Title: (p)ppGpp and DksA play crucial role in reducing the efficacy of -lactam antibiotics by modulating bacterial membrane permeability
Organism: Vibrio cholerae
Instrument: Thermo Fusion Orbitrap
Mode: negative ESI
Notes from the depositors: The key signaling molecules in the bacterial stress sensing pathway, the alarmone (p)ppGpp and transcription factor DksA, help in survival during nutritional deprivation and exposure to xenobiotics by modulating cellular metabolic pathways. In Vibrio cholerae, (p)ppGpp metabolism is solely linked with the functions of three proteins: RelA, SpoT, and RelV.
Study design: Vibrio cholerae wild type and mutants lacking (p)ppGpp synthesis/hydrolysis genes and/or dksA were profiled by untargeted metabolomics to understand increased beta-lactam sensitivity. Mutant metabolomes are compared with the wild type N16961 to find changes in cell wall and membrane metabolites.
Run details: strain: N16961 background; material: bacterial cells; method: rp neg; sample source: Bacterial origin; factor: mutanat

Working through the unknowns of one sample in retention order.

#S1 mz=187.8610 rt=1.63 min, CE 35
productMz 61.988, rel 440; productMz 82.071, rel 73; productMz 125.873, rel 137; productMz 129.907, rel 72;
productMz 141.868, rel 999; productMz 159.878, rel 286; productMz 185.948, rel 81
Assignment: Likely inorganic or metal-containing ion. Estimated probability 0.80.

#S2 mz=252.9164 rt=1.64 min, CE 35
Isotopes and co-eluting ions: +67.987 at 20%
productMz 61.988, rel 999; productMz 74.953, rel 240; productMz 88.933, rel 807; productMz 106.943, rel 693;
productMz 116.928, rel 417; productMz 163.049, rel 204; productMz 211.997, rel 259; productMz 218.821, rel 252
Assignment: Likely inorganic or metal-containing ion. Estimated probability 0.80.

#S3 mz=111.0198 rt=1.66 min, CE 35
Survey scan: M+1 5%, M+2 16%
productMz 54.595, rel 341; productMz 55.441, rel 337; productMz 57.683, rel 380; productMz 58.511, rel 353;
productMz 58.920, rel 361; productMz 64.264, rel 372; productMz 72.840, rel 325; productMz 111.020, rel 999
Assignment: Ion formula probably C4H3N2O2-. Possibly formed in the source. Some main peaks are unassigned, so the spectrum may be mixed.

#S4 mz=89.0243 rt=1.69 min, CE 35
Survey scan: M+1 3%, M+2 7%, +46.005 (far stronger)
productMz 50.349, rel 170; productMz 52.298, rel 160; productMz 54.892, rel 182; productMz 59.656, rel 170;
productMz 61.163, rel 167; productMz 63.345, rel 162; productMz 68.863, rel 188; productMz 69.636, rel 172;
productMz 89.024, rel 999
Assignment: Ion formula probably C3H5O3-. A better scan would help confirm this. Some main peaks are unassigned, so the spectrum may be mixed.

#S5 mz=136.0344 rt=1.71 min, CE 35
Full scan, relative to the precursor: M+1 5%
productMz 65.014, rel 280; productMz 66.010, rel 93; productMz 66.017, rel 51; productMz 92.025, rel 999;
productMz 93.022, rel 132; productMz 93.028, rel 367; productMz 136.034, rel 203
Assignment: Ion C5H3N4O-, likely [M-H]- of C5H4N4O; structure open. Likely class: Imidazopyrimidines. What was isolated is the M+1 isotope of that ion. Estimated probability 0.93.

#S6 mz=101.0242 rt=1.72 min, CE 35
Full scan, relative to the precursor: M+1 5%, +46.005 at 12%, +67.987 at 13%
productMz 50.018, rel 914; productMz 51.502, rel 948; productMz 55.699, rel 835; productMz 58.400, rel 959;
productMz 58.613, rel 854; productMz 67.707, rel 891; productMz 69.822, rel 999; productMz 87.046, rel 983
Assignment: Composition C4H5O3-; not identified further. A better scan would help confirm this. Some main peaks are unassigned, so the spectrum may be mixed.

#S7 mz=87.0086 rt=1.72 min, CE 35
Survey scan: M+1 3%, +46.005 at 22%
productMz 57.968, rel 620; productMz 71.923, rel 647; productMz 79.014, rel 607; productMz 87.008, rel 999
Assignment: Composition C3H3O3-; not identified further. Possibly formed in the source. Some main peaks are unassigned, so the spectrum may be mixed.

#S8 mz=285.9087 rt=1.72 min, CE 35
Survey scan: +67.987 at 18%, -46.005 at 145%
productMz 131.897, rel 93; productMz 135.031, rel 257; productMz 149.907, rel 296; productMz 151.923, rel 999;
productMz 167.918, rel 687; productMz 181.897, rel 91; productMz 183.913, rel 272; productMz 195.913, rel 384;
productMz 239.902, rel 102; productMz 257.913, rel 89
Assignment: Likely inorganic or metal-containing ion. Estimated probability 0.80.

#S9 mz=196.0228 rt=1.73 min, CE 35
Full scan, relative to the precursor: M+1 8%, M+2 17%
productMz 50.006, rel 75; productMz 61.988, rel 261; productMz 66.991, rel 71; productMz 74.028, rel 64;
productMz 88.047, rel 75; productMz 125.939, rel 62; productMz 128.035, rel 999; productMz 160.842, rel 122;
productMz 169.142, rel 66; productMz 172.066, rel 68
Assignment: Ion formula probably C6H7NNaO5-. Another ion of the same compound would help confirm this. Estimated probability 0.70.

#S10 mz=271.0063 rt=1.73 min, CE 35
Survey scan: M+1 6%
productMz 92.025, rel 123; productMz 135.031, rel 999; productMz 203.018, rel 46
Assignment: [M-H+HCOONa]- of C6H3F3N4O; best candidate, uncertain: 6-(trifluoromethoxy)-7H-purine, FC(F)(F)Oc1ncnc2nc[nH]c12. Another ion of the same compound would help confirm this. Estimated probability 0.56.

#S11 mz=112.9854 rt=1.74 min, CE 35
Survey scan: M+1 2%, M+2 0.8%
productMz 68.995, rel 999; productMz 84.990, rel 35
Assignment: [M-H]- of C2HF3O2; best candidate, uncertain: Trifluoroacetic acid, O=C(O)C(F)(F)F. Estimated probability 0.60.
Ranked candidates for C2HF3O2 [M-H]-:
- Trifluoroacetic acid, O=C(O)C(F)(F)F 0.60
- something else 0.40

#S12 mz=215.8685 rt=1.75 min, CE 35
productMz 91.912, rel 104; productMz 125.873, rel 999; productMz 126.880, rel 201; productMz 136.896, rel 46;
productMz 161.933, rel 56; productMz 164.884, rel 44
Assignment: Likely inorganic or metal-containing ion. Estimated probability 0.80.

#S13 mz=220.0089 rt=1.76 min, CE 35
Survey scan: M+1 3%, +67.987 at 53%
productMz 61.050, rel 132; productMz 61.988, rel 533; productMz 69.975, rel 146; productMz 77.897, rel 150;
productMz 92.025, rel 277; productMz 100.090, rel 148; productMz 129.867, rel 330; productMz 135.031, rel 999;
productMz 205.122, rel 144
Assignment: No confident match or formula.

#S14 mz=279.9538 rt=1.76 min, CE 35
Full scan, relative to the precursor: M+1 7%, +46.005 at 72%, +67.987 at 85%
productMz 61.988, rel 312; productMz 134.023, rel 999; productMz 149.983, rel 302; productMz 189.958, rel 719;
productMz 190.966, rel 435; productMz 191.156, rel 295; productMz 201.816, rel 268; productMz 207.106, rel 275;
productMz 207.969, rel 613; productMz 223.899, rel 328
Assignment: Likely inorganic or metal-containing ion. Estimated probability 0.80.

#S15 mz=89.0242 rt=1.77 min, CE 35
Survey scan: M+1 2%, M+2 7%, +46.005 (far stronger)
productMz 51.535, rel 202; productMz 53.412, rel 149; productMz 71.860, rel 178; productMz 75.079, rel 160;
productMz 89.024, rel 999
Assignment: Composition C3H5O3-; not identified further. A better scan would help confirm this.

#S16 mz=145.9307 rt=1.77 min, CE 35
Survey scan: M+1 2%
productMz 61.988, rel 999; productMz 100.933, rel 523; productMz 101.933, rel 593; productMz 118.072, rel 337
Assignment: Likely inorganic or metal-containing ion. A better scan would help confirm this. Estimated probability 0.78.

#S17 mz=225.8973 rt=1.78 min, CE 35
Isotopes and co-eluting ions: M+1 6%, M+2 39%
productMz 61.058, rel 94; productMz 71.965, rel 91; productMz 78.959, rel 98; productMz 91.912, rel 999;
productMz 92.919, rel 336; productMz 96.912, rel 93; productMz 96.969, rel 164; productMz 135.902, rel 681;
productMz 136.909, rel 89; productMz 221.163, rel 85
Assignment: Likely inorganic or metal-containing ion. Estimated probability 0.80.

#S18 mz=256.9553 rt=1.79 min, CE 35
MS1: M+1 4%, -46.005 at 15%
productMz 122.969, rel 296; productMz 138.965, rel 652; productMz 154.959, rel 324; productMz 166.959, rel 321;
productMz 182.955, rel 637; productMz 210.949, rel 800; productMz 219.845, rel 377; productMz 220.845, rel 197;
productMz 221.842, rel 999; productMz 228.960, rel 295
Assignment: Likely inorganic or metal-containing ion. Estimated probability 0.80.

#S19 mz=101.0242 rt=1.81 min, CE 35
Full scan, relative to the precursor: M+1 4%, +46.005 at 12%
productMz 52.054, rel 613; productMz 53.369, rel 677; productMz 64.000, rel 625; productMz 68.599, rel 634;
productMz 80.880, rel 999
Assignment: Composition C4H5O3-; not identified further. A better scan would help confirm this. Some main peaks are unassigned, so the spectrum may be mixed.

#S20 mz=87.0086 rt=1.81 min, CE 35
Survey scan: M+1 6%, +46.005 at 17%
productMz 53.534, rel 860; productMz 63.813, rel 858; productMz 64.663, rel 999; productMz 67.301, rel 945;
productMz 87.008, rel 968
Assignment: Composition C3H3O3-; not identified further. Possibly formed in the source. Some main peaks are unassigned, so the spectrum may be mixed.

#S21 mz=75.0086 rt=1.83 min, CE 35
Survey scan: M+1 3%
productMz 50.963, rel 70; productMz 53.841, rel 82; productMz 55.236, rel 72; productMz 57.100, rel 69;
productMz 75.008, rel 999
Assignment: Composition C2H3O3-; not identified further. A better scan would help confirm this.

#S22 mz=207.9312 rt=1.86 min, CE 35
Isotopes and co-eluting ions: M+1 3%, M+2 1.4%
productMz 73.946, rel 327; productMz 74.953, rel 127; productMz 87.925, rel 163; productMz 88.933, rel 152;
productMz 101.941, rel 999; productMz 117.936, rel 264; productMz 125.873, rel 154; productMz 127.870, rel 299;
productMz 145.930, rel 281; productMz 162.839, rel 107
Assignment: Likely inorganic or metal-containing ion. Estimated probability 0.80.

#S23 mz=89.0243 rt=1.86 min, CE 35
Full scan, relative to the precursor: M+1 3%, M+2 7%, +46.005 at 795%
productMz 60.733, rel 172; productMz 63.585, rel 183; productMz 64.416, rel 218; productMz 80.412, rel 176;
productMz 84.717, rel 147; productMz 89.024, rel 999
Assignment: Composition C3H5O3-; not identified further. A better scan would help confirm this.

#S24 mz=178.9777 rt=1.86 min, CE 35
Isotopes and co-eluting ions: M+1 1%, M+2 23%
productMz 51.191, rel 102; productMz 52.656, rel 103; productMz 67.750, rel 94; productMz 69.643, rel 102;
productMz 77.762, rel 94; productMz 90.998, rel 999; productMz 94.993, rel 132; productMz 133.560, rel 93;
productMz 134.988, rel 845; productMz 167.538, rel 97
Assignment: Likely inorganic or metal-containing ion. A better scan would help confirm this. Estimated probability 0.78.

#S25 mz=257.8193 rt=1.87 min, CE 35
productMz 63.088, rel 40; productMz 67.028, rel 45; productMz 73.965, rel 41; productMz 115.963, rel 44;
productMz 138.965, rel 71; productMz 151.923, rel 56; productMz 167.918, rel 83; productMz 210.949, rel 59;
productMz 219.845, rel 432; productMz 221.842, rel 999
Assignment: Likely inorganic or metal-containing ion. Estimated probability 0.80.

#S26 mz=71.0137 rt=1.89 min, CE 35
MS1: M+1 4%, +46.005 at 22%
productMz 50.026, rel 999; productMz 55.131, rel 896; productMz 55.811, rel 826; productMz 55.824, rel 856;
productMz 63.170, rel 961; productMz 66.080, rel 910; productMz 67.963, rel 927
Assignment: Ion formula probably C3H3O2-. Possibly formed in the source. Some main peaks are unassigned, so the spectrum may be mixed.

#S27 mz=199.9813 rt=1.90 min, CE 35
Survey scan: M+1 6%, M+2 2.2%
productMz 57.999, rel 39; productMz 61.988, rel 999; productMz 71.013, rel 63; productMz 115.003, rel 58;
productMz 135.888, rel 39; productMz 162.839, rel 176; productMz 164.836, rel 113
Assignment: Unassigned.

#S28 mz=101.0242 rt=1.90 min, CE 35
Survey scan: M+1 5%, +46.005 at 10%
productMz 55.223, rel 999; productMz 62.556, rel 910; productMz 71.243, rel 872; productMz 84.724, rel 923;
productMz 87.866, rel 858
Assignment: Ion formula probably C4H5O3-. Possibly formed in the source. Some main peaks are unassigned, so the spectrum may be mixed.

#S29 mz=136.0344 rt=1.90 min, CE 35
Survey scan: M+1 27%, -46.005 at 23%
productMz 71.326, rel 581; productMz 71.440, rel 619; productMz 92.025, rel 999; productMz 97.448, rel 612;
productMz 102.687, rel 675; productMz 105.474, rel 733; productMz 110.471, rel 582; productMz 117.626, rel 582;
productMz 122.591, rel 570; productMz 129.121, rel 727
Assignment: Composition C5H3N4O-; not identified further. What was isolated is the M+1 isotope of that ion.

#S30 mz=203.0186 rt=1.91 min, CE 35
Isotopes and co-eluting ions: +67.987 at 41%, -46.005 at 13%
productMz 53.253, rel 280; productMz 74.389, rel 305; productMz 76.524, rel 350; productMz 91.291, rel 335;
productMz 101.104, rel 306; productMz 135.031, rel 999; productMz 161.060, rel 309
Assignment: Composition C6H4N4NaO3-; not identified further. Another ion of the same compound would help confirm this. Some main peaks are unassigned, so the spectrum may be mixed.
